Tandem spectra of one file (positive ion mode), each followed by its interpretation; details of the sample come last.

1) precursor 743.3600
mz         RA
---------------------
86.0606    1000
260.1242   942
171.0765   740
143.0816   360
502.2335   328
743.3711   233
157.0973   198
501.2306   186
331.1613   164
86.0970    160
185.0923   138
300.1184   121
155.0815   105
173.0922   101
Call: Small ions: 171.0765 C7H11N2O3+, 143.0816 C6H11N2O2+, 86.0970 C5H12N+, 86.0606 C4H8NO+. Often a marker: 86.0970 (leucine or isoleucine immonium); isomers are possible. tR 1.3 min.

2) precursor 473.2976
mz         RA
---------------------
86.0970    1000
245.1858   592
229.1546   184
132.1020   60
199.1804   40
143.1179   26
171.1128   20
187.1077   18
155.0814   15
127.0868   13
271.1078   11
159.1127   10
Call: Small ions: 86.0970 C5H12N+. Often a marker: 86.0970 (leucine or isoleucine immonium); isomers are possible. Candidate ion formulas, none certain: C22H41N4O7+ (97% of fragment height). tR 1.9 min.

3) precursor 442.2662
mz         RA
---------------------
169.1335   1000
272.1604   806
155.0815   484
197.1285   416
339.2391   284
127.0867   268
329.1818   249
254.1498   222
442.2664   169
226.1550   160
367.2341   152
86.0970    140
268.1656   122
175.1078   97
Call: [M+H]+ of C20H35N5O6; a weak lead is CCC(C)C(N)C(=O)N1CCCC1C(=O)NCC(=O)NC(C(=O)NCC(=O)O)C(C)C or something close to it. Class: Polypeptides. tR 2.1 min.
Assigned peaks: m/z 442.2664 C20H36N5O6+ precursor; m/z 367.2341 C18H31N4O4+ loss of C2H5NO2; m/z 339.2391 C17H31N4O3+; m/z 329.1818 C14H25N4O5+; m/z 272.1604 C12H22N3O4+; m/z 268.1656 C13H22N3O3+; m/z 254.1498 C12H20N3O3+; m/z 226.1550 C11H20N3O2+; m/z 197.1285 C10H17N2O2+; m/z 175.1078 C7H15N2O3+; m/z 169.1335 C9H17N2O+; m/z 155.0815 C7H11N2O2+; m/z 127.0867 C6H11N2O+; m/z 86.0970 C5H12N+

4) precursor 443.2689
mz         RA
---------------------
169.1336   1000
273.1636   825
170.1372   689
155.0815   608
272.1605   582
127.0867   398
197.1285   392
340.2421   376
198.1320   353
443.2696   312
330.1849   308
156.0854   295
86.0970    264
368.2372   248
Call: Losses from the precursor: C2H5NO2 to 368.2372. Small ions: 86.0970 C5H12N+. Often a marker: 86.0970 (leucine or isoleucine immonium); isomers are possible. tR 2.0 min.

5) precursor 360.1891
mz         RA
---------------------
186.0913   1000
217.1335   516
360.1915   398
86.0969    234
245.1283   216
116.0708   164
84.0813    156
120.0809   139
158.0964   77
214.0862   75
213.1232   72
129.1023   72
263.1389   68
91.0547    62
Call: Best ion formula, uncertain: C19H26N3O4+. tR 2.1 min.
Assigned peaks: m/z 360.1915 C19H26N3O4+ precursor; m/z 263.1389 C14H19N2O3+ loss of C5H7NO; m/z 245.1283 C14H17N2O2+; m/z 217.1335 C13H17N2O+; m/z 214.0862 C13H12NO2+; m/z 213.1232 C10H17N2O3+; m/z 186.0913 C12H12NO+; m/z 158.0964 C11H12N+; m/z 129.1023 C6H13N2O+; m/z 120.0809 C8H10N+; m/z 116.0708 C5H10NO2+; m/z 91.0547 C7H7+; m/z 86.0969 C5H12N+; m/z 84.0813 C5H10N+

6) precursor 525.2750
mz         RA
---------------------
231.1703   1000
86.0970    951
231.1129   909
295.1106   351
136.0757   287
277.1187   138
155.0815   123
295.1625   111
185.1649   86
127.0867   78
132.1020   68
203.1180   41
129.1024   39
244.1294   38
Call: Small ions: 86.0970 C5H12N+. Candidate ion formulas, none certain: C33H37N2O4+ (93% of fragment height). tR 2.6 min.

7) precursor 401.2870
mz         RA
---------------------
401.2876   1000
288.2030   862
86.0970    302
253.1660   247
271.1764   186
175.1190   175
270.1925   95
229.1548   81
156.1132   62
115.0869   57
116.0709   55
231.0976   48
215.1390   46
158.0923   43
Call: [M+H]+ of C18H36N6O4; a weak lead is Ile-Arg-Leu, CCC(C)C(N)C(=O)NC(CCCN=C(N)N)C(=O)NC(CC(C)C)C(=O)O or something close to it. Class: Polypeptides. tR 1.3 min.
Assigned peaks: m/z 401.2876 C18H37N6O4+ precursor; m/z 288.2030 C12H26N5O3+; m/z 271.1764 C12H23N4O3+; m/z 270.1925 C12H24N5O2+; m/z 253.1660 C12H21N4O2+; m/z 229.1548 C11H21N2O3+; m/z 215.1390 C10H19N2O3+; m/z 175.1190 C6H15N4O2+; m/z 158.0923 C6H12N3O2+; m/z 156.1132 C7H14N3O+; m/z 116.0709 C5H10NO2+; m/z 115.0869 C5H11N2O+; m/z 86.0970 C5H12N+

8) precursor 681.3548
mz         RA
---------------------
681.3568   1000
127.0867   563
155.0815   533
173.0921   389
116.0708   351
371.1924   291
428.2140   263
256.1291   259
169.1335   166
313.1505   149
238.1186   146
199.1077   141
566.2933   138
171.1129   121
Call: Small ions: 173.0921 C7H13N2O3+, 116.0708 C5H10NO2+. tR 2.2 min.

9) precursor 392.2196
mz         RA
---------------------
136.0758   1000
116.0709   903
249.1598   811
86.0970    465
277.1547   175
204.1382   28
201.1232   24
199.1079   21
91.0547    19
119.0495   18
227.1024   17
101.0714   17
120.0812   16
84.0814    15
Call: Ion C20H30N3O5+, likely [M+H]+ of C20H29N3O5; structure open. Class: Carboxylic acids and derivatives. tR 1.9 min.
Ranked candidates for C20H29N3O5 [M+H]+: Leu-Tyr-Pro, CC(C)CC(N)C(=O)NC(Cc1ccc(O)cc1)C(=O)N1CCCC1C(=O)O: 0.20; Ile-Tyr-Pro, CCC(C)C(N)C(=O)NC(Cc1ccc(O)cc1)C(=O)N1CCCC1C(=O)O: 0.11; something else: 0.69
Assigned peaks: m/z 277.1547 C15H21N2O3+; m/z 249.1598 C14H21N2O2+; m/z 136.0758 C8H10NO+; m/z 116.0709 C5H10NO2+; m/z 86.0970 C5H12N+

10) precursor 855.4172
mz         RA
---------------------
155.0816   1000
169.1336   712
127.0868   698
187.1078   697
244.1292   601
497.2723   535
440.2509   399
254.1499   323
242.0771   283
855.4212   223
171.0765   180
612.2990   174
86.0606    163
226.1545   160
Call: Small ions: 171.0765 C7H11N2O3+, 86.0606 C4H8NO+. tR 2.9 min.

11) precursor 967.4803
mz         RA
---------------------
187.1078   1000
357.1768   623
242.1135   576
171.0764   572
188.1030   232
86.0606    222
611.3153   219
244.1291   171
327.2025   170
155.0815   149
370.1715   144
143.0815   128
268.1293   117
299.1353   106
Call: Ion C41H67N12O15+, likely [M+H]+ of C41H66N12O15; structure open. tR 2.1 min.
Assigned peaks: m/z 244.1291 C10H18N3O4+; m/z 242.1135 C10H16N3O4+; m/z 188.1030 C7H14N3O3+; m/z 187.1078 C8H15N2O3+; m/z 171.0764 C7H11N2O3+; m/z 155.0815 C7H11N2O2+; m/z 143.0815 C6H11N2O2+; m/z 86.0606 C4H8NO+

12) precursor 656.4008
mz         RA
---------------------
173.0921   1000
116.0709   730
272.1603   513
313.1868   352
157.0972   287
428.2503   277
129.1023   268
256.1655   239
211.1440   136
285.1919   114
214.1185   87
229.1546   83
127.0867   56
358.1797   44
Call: Small ions: 173.0921 C7H13N2O3+, 116.0709 C5H10NO2+. tR 1.4 min.

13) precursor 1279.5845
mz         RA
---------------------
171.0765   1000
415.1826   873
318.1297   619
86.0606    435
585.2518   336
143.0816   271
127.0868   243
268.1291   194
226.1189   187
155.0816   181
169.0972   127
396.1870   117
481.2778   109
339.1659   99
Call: Small ions: 171.0765 C7H11N2O3+, 143.0816 C6H11N2O2+, 127.0868 C6H11N2O+, 86.0606 C4H8NO+. tR 2.8 min.

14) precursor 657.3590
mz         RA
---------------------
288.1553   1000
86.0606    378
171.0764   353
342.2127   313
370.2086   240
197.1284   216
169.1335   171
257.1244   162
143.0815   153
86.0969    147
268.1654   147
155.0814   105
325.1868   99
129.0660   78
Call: Ion C28H49N8O10+, likely [M+H]+ of C28H48N8O10; structure open. tR 2.8 min.
Assigned peaks: m/z 268.1654 C13H22N3O3+; m/z 197.1284 C10H17N2O2+; m/z 171.0764 C7H11N2O3+; m/z 169.1335 C9H17N2O+; m/z 155.0814 C7H11N2O2+; m/z 143.0815 C6H11N2O2+; m/z 129.0660 C5H9N2O2+; m/z 86.0969 C5H12N+; m/z 86.0606 C4H8NO+

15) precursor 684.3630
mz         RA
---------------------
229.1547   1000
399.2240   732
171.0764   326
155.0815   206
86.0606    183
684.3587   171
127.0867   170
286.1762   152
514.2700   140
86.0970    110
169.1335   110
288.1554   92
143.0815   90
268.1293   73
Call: Small ions: 171.0764 C7H11N2O3+, 143.0815 C6H11N2O2+, 86.0970 C5H12N+, 86.0606 C4H8NO+. tR 2.5 min.

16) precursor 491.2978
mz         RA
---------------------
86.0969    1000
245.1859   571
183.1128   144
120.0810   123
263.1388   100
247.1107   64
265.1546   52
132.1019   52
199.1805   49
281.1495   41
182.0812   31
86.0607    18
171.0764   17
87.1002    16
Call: Small ions: 120.0810 C8H10N+, 86.0969 C5H12N+. Often a marker: 86.0969 (leucine or isoleucine immonium); isomers are possible. Candidate ion formulas, none certain: C23H43N2O9+ (90% of fragment height); C24H47N2O4S2+ (97% of fragment height). tR 1.3 min.

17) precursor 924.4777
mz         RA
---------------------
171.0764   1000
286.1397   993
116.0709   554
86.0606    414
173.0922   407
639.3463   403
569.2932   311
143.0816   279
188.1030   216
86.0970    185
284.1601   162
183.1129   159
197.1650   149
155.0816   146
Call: Small ions: 173.0922 C7H13N2O3+, 171.0764 C7H11N2O3+, 143.0816 C6H11N2O2+, 116.0709 C5H10NO2+, 86.0970 C5H12N+, 86.0606 C4H8NO+. Often a marker: 86.0970 (leucine or isoleucine immonium); isomers are possible. tR 2.8 min.

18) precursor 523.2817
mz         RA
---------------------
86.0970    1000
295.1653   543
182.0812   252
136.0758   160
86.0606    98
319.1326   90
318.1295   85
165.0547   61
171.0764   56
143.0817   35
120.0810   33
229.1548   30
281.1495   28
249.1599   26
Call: Small ions: 171.0764 C7H11N2O3+, 86.0970 C5H12N+, 86.0606 C4H8NO+. Often a marker: 86.0970 (leucine or isoleucine immonium); isomers are possible. tR 2.0 min.

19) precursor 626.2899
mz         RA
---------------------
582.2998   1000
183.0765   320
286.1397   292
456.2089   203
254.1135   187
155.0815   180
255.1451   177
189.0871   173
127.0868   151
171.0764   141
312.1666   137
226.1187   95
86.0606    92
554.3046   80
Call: Losses from the precursor: CO2 to 582.2998. Small ions: 171.0764 C7H11N2O3+, 86.0606 C4H8NO+. tR 1.6 min.

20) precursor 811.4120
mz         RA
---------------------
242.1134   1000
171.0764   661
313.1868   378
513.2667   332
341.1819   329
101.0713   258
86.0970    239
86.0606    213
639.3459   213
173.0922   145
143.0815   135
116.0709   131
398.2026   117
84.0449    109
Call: Small ions: 173.0922 C7H13N2O3+, 171.0764 C7H11N2O3+, 143.0815 C6H11N2O2+, 116.0709 C5H10NO2+, 101.0713 C4H9N2O+, 86.0970 C5H12N+, 86.0606 C4H8NO+, 84.0449 C4H6NO+. Often a marker: 86.0970 (leucine or isoleucine immonium); isomers are possible. tR 2.2 min.

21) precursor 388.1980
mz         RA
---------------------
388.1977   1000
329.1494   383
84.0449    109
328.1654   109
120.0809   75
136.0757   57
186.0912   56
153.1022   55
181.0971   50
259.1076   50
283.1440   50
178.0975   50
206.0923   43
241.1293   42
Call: Ion C19H26N5O4+, likely [M+H]+ of C19H25N5O4; structure open. Class: Carboxylic acids and derivatives. tR 2.9 min.
Assigned peaks: m/z 388.1977 C19H26N5O4+ precursor; m/z 329.1494 C18H21N2O4+ loss of CH5N3; m/z 328.1654 C18H22N3O3+ loss of CH4N2O; m/z 283.1440 C17H19N2O2+; m/z 259.1076 C14H15N2O3+; m/z 241.1293 C10H17N4O3+; m/z 206.0923 C10H12N3O2+; m/z 186.0912 C12H12NO+; m/z 181.0971 C9H13N2O2+; m/z 178.0975 C9H12N3O+; m/z 153.1022 C8H13N2O+; m/z 136.0757 C8H10NO+; m/z 120.0809 C8H10N+; m/z 84.0449 C4H6NO+

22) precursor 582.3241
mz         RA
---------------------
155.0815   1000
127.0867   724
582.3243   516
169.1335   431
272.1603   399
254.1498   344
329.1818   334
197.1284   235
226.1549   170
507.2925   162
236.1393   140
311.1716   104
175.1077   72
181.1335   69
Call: Ion C26H44N7O8+, likely [M+H]+ of C26H43N7O8; structure open. This scan alone may not settle the call. tR 2.2 min.
Ranked candidates for C26H43N7O8 [M+H]+: CC(C)C(NC(=O)C1CCCN1C(=O)CN)C(=O)NCC(=O)N1CCCC1C(=O)NC(C(=O)NCC(=O)O)C(C)C (in silico): 0.15; something else: 0.85
Assigned peaks: m/z 582.3243 C26H44N7O8+ precursor; m/z 507.2925 C24H39N6O6+ loss of C2H5NO2; m/z 329.1818 C14H25N4O5+; m/z 272.1603 C12H22N3O4+; m/z 254.1498 C12H20N3O3+; m/z 236.1393 C12H18N3O2+; m/z 226.1549 C11H20N3O2+; m/z 197.1284 C10H17N2O2+; m/z 181.1335 C10H17N2O+; m/z 175.1077 C7H15N2O3+; m/z 169.1335 C9H17N2O+; m/z 155.0815 C7H11N2O2+; m/z 127.0867 C6H11N2O+

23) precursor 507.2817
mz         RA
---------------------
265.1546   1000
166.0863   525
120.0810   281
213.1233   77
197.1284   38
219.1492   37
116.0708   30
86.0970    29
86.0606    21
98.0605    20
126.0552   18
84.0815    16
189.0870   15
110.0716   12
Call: Best ion formula, uncertain: C25H39N4O7+. This scan alone may not settle the call. tR 3.0 min.
Assigned peaks: m/z 265.1546 C14H21N2O3+; m/z 213.1233 C10H17N2O3+; m/z 166.0863 C9H12NO2+; m/z 120.0810 C8H10N+

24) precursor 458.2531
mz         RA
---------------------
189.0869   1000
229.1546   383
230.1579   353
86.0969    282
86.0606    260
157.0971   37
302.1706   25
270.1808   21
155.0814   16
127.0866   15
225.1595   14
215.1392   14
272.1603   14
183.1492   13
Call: Small ions: 86.0969 C5H12N+, 86.0606 C4H8NO+. Often a marker: 86.0969 (leucine or isoleucine immonium); isomers are possible. tR 1.4 min.

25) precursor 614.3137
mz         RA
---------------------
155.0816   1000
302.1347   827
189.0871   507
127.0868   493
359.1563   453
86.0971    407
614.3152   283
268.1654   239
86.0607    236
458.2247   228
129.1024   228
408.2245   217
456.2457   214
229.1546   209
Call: Ion C26H44N7O10+, likely [M+H]+ of C26H43N7O10; structure open. Class: Polypeptides. This scan alone may not settle the call. tR 1.8 min.
Assigned peaks: m/z 614.3152 C26H44N7O10+ precursor; m/z 458.2247 C19H32N5O8+; m/z 456.2457 C20H34N5O7+; m/z 359.1563 C14H23N4O7+; m/z 268.1654 C13H22N3O3+; m/z 229.1546 C11H21N2O3+; m/z 189.0871 C7H13N2O4+; m/z 155.0816 C7H11N2O2+; m/z 129.1024 C6H13N2O+; m/z 127.0868 C6H11N2O+; m/z 86.0971 C5H12N+; m/z 86.0607 C4H8NO+

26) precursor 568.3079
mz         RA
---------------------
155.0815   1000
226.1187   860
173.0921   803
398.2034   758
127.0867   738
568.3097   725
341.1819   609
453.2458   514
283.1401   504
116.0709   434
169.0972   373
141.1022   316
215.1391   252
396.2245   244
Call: Ion C25H42N7O8+, likely [M+H]+ of C25H41N7O8; structure open. tR 1.3 min.
Assigned peaks: m/z 568.3097 C25H42N7O8+ precursor; m/z 453.2458 C20H33N6O6+; m/z 398.2034 C17H28N5O6+; m/z 396.2245 C18H30N5O5+; m/z 341.1819 C15H25N4O5+; m/z 226.1187 C10H16N3O3+; m/z 215.1391 C10H19N2O3+; m/z 173.0921 C7H13N2O3+; m/z 169.0972 C8H13N2O2+; m/z 155.0815 C7H11N2O2+; m/z 141.1022 C7H13N2O+; m/z 127.0867 C6H11N2O+; m/z 116.0709 C5H10NO2+

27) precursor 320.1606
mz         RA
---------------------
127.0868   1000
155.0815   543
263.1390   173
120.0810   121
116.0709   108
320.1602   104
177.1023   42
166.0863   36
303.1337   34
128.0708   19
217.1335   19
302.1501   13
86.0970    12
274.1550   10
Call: Likely Gly-Pro-Phe, NCC(=O)N1CCCC1C(=O)NC(Cc1ccccc1)C(=O)O or a close isomer (C16H21N3O4, [M+H]+). Class: Polypeptides. tR 2.1 min.
Ranked candidates for C16H21N3O4 [M+H]+: Gly-Pro-Phe, NCC(=O)N1CCCC1C(=O)NC(Cc1ccccc1)C(=O)O: 0.74; something else: 0.26
Assigned peaks: m/z 320.1602 C16H22N3O4+ precursor; m/z 263.1390 C14H19N2O3+ loss of C2H3NO; m/z 177.1023 C10H13N2O+; m/z 155.0815 C7H11N2O2+; m/z 127.0868 C6H11N2O+; m/z 120.0810 C8H10N+; m/z 116.0709 C5H10NO2+

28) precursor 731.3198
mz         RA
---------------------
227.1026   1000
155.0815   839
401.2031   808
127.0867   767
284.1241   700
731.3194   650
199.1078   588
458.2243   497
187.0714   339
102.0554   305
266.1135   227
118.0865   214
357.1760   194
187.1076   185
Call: Ion C29H47N8O14+, likely [M+H]+ of C29H46N8O14; structure open. tR 1.3 min.
Ranked candidates for C29H46N8O14 [M+H]+: CC(C)C(NC(=O)CNC(=O)C(CCC(=O)O)NC(=O)C1CCCN1C(=O)CNC(=O)C(CCC(=O)O)NC(=O)C(CO)NC(=O)CN)C(=O)O (in silico): 0.17; something else: 0.83
Assigned peaks: m/z 731.3194 C29H47N8O14+ precursor; m/z 227.1026 C10H15N2O4+; m/z 199.1078 C9H15N2O3+; m/z 187.1076 C8H15N2O3+; m/z 187.0714 C7H11N2O4+; m/z 155.0815 C7H11N2O2+; m/z 127.0867 C6H11N2O+; m/z 118.0865 C5H12NO2+; m/z 102.0554 C4H8NO2+

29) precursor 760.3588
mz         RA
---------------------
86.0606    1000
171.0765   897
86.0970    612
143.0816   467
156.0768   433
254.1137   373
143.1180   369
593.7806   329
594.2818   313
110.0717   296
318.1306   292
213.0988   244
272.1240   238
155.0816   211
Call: Small ions: 171.0765 C7H11N2O3+, 143.0816 C6H11N2O2+, 86.0970 C5H12N+, 86.0606 C4H8NO+. Often a marker: 86.0970 (leucine or isoleucine immonium); isomers are possible. tR 1.8 min.

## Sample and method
Acquired on: Q Exactive
Sample: medium: iron-free medium; run type: medium control; extract: PPL SPE, acidified to pH 2
Project: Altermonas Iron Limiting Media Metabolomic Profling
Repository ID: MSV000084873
